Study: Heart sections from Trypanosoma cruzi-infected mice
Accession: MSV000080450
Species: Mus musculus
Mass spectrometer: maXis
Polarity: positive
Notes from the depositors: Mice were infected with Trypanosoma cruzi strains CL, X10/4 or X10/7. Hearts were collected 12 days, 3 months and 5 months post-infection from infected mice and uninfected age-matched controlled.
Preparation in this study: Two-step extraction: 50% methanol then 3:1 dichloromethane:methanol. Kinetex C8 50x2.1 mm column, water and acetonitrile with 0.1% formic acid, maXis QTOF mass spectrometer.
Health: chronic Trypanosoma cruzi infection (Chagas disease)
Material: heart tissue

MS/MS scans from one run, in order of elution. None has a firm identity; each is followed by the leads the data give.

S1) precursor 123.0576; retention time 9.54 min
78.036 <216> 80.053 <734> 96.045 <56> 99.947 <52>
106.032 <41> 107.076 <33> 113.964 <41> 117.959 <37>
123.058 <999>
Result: Losses from the precursor: HNCO to 80.053, CH3NO to 78.036. Formula: undetermined. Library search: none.

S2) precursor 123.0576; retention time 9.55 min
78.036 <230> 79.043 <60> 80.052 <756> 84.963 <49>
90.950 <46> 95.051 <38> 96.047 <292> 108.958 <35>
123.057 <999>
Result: Losses from the precursor: HCN to 96.047, HNCO to 80.052, CH3NO to 78.036. Formula: undetermined. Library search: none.

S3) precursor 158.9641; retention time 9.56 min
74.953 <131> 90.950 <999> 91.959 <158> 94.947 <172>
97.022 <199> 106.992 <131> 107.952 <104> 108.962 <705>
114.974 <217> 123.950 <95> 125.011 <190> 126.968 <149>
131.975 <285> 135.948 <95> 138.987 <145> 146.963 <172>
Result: Likely inorganic or metal-containing ion. Estimated probability 0.80.

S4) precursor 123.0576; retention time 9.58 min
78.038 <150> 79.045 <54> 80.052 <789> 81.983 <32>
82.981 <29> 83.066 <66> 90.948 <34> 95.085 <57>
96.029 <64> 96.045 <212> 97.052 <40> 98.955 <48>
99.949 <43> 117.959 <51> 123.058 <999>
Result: Losses from the precursor: HNCO to 80.052. Low-mass fragments fit 96.045 C5H6NO+. Formula: undetermined. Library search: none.

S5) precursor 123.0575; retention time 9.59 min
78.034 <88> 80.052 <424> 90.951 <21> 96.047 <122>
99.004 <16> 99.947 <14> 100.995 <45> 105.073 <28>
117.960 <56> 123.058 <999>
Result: Losses from the precursor: HCN to 96.047, HNCO to 80.052. Formula: undetermined. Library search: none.

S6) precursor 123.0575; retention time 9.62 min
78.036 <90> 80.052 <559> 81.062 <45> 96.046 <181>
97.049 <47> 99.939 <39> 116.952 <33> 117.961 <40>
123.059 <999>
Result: Losses from the precursor: HCN to 96.046, HNCO to 80.052, CH3NO to 78.036. Formula: undetermined. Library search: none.

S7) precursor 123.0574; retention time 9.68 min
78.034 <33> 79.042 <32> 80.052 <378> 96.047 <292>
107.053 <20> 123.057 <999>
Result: Losses from the precursor: HCN to 96.047, HNCO to 80.052. Low-mass fragments fit 78.034 C5H4N+. Formula: undetermined. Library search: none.

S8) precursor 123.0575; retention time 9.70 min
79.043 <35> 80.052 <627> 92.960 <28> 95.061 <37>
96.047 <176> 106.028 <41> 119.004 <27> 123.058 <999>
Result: Losses from the precursor: HCN to 96.047, HNCO to 80.052. Low-mass fragments fit 95.061 C5H7N2+. Formula: undetermined. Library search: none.

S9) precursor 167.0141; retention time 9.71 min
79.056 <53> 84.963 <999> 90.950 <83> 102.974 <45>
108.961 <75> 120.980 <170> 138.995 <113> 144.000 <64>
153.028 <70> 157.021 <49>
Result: Likely inorganic or metal-containing ion. Estimated probability 0.80.

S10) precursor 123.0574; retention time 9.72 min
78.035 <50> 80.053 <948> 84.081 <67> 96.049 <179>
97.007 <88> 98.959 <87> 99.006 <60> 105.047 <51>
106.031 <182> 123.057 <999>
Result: Losses from the precursor: NH3 to 106.031. Formula: undetermined. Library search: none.

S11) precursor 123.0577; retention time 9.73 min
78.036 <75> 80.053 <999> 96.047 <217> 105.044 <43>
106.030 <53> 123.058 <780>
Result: Losses from the precursor: HCN to 96.047, HNCO to 80.053. Formula: undetermined. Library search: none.

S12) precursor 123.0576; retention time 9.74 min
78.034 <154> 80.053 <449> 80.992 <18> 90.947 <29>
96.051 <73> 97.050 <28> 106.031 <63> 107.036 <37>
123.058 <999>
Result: Losses from the precursor: NH3 to 106.031, HNCO to 80.053. Formula: undetermined. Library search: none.

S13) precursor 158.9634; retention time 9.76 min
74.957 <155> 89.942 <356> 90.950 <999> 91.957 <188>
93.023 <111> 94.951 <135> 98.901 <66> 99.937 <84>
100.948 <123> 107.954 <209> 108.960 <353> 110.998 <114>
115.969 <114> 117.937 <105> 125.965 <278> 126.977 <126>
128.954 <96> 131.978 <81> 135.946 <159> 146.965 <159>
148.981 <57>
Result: Likely inorganic or metal-containing ion. Estimated probability 0.80.

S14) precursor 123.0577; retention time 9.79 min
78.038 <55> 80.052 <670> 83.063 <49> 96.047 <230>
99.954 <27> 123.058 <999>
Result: Losses from the precursor: HCN to 96.047, HNCO to 80.052. Formula: undetermined. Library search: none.

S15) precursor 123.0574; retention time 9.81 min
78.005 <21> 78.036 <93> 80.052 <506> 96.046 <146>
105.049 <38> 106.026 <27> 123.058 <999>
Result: Losses from the precursor: HCN to 96.046, HNCO to 80.052, CH3NO to 78.036. Formula: undetermined. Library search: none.

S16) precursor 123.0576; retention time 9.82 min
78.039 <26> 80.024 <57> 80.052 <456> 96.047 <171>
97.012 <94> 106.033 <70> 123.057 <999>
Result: Losses from the precursor: HCN to 96.047, HNCO to 80.052. Formula: undetermined. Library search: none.

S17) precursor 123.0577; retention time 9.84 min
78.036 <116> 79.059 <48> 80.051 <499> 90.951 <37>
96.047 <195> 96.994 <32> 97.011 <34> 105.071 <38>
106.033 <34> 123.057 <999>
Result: Losses from the precursor: HCN to 96.047, HNCO to 80.051, CH3NO to 78.036. Formula: undetermined. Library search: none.

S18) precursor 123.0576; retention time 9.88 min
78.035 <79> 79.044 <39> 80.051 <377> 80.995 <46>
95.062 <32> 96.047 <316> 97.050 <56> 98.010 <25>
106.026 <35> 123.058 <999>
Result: Losses from the precursor: HCN to 96.047, HNCO to 80.051, CH3NO to 78.035. Formula: undetermined. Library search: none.

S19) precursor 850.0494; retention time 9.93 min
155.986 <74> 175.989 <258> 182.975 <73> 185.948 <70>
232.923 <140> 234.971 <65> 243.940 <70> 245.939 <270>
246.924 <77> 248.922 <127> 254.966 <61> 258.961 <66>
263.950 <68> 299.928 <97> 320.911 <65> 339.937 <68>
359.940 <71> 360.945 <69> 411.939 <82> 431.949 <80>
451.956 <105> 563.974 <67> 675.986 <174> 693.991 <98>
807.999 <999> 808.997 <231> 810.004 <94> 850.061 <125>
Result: Losses from the precursor: C3H6 to 807.999. Formula: undetermined. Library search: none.
